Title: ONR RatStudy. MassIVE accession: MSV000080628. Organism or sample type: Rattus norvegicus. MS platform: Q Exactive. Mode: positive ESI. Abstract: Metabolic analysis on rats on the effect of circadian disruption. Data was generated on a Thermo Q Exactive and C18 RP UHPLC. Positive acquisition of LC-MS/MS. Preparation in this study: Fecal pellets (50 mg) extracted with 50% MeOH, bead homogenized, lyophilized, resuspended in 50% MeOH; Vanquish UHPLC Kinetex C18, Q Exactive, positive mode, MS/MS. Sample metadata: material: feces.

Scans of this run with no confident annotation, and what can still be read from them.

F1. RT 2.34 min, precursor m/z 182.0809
(165.0740,11);
(164.0706,100) = C9H10NO2+ (H2O lost);
(159.9691,7);
(153.0910,7);
(141.9586,8);
(137.0957,5);
(137.0792,6);
(137.0599,4) = C8H9O2+ (CH3NO lost);
(136.0756,65) = C8H10NO+ (CH2O2 lost);
(135.0804,3);
(131.9741,11);
(121.1012,4);
(113.9636,31);
(111.0440,9) = C6H7O2+ (C3H5NO lost);
(107.0855,9) = C8H11+ (CHNO3 lost);
(105.0335,3);
(97.0284,6) = C5H5O2+ (C4H7NO lost);
(93.0699,6) = C7H9+ (C2H3NO3 lost);
(83.0493,6) = C5H7O+ (C4H5NO2 lost);
(81.0700,3);
(79.0544,4);
(72.9373,4)
Which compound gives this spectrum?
Ion C9H12NO3+, likely [M+H]+ of C9H11NO3; structure open.

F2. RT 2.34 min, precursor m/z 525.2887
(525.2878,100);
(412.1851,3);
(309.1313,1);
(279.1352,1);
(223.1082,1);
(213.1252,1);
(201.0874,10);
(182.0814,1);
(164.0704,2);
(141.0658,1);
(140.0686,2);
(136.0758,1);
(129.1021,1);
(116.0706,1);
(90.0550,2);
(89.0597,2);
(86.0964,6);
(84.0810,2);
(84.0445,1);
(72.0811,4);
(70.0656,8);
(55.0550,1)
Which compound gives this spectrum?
Fragments with one fitting formula: 116.0706 C5H10NO2+, 90.0550 C3H8NO2+, 89.0597 C4H9O2+, 86.0964 C5H12N+, 84.0810 C5H10N+, 84.0445 C4H6NO+, 72.0811 C4H10N+, 70.0656 C4H8N+, 55.0550 C4H7+. Formula: undetermined. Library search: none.

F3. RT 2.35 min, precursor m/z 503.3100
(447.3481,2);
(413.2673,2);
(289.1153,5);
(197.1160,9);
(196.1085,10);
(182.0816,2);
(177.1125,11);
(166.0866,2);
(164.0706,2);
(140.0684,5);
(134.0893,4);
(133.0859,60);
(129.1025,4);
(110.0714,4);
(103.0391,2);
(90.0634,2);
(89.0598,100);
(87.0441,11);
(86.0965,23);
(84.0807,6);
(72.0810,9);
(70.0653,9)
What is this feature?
Fragments with one fitting formula: 89.0598 C4H9O2+, 87.0441 C4H7O2+, 86.0965 C5H12N+, 84.0807 C5H10N+, 72.0810 C4H10N+, 70.0653 C4H8N+. Formula: undetermined. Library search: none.

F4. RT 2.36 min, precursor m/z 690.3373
(329.1156,1);
(301.1207,2);
(245.0952,4);
(217.1012,3);
(214.1270,11);
(213.1234,100) = C10H17N2O3+;
(203.0844,2);
(182.0813,6) = C9H12NO3+;
(175.0896,1);
(164.0707,4);
(146.0631,2);
(116.0706,9) = C5H10NO2+;
(104.0529,3);
(86.0964,5) = C5H12N+;
(70.0655,25) = C4H8N+
What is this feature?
Best ion formula, uncertain: C30H52N5O11S+. A better scan would help confirm this.

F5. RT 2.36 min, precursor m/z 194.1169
(194.1174,100) = precursor;
(175.1118,6);
(166.1227,12) = C10H16NO+ (CO lost);
(149.0963,8) = C10H13O+ (CH3NO lost);
(147.1169,8);
(138.1277,9) = C9H16N+ (C2O2 lost);
(135.1168,8) = C10H15+ (CHNO2 lost);
(135.0440,36) = C8H7O2+ (C3H9N lost);
(133.1011,22);
(133.0284,9);
(131.0856,6) = C10H11+ (CH5NO2 lost);
(123.0915,7);
(121.1012,8);
(119.0855,7) = C9H11+ (C2H5NO2 lost);
(109.9587,13);
(107.9599,13);
(107.0855,8) = C8H11+ (C3H5NO2 lost);
(105.0699,8) = C8H9+ (C3H7NO2 lost);
(93.0699,11) = C7H9+ (C4H7NO2 lost);
(91.0543,7) = C7H7+ (C4H9NO2 lost);
(81.0700,8) = C6H9+ (C5H7NO2 lost);
(58.0656,12) = C3H8N+ (C8H8O2 lost)
What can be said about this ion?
Best ion formula, uncertain: C11H16NO2+.

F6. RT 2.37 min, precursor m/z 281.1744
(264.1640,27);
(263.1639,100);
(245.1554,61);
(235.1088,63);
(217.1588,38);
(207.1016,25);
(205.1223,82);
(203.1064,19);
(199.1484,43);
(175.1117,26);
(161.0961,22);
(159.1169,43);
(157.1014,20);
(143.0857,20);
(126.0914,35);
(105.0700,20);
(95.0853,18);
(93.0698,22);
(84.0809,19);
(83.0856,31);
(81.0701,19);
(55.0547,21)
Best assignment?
Losses from the precursor: H2O to 263.1639, CH2O2 + H2O to 217.1588. Fragments with one fitting formula: 159.1169 C12H15+, 105.0700 C8H9+, 95.0853 C7H11+, 93.0698 C7H9+, 84.0809 C5H10N+, 83.0856 C6H11+, 81.0701 C6H9+, 55.0547 C4H7+. Formula: undetermined. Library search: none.

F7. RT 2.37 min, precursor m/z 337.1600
(337.1606,100) = precursor;
(319.1543,17);
(290.1872,13);
(223.1093,11) = C11H15N2O3+ (C2H10O5 lost);
(214.1077,24) = C10H16NO4+ (C3H9NO4 lost);
(196.0972,19) = C10H14NO3+ (C3H11NO5 lost);
(194.0813,17) = C10H12NO3+ (C3H13NO5 lost);
(168.1025,15) = C9H14NO2+ (C4H11NO6 lost);
(166.0864,23) = C9H12NO2+ (C4H13NO6 lost);
(144.0656,29) = C6H10NO3+ (C7H15NO5 lost);
(139.1117,12) = C9H15O+ (C4H10N2O7 lost);
(126.0915,11) = C7H12NO+;
(126.0549,26) = C6H8NO2+;
(124.0757,20) = C7H10NO+;
(120.0807,19) = C8H10N+;
(119.0853,11) = C9H11+;
(105.0700,11) = C8H9+;
(98.0603,15) = C5H8NO+;
(95.0855,11) = C7H11+;
(86.0966,58) = C5H12N+;
(84.0809,13) = C5H10N+;
(70.0655,13) = C4H8N+
Which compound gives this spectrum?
Best ion formula, uncertain: C13H25N2O8+. This spectrum alone may not be enough to confirm it.

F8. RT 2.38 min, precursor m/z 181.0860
(181.0858,9) = precursor;
(164.0706,100);
(163.0754,7) = C10H11O2+ (H2O lost);
(154.0949,6);
(153.0910,65) = C9H13O2+ (CO lost);
(136.0755,66);
(135.0804,27) = C9H11O+ (CH2O2 lost);
(129.0546,28) = C6H9O3+ (C4H4 lost);
(125.0961,17) = C8H13O+ (C2O2 lost);
(121.1011,19);
(121.0646,9) = C8H9O+ (C2H4O2 lost);
(111.0440,74) = C6H7O2+ (C4H6O lost);
(108.0891,6);
(107.0855,58) = C8H11+ (C2H2O3 lost);
(97.0284,45) = C5H5O2+ (C5H8O lost);
(93.0699,14) = C7H9+ (C3H4O3 lost);
(83.0492,39) = C5H7O+ (C5H6O2 lost);
(81.0700,12) = C6H9+ (C4H4O3 lost);
(79.0544,19) = C6H7+ (C4H6O3 lost);
(67.0546,11) = C5H7+ (C5H6O3 lost);
(56.9653,7);
(55.0547,11) = C4H7+ (C6H6O3 lost)
Which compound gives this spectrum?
Best ion formula, uncertain: C10H13O3+.
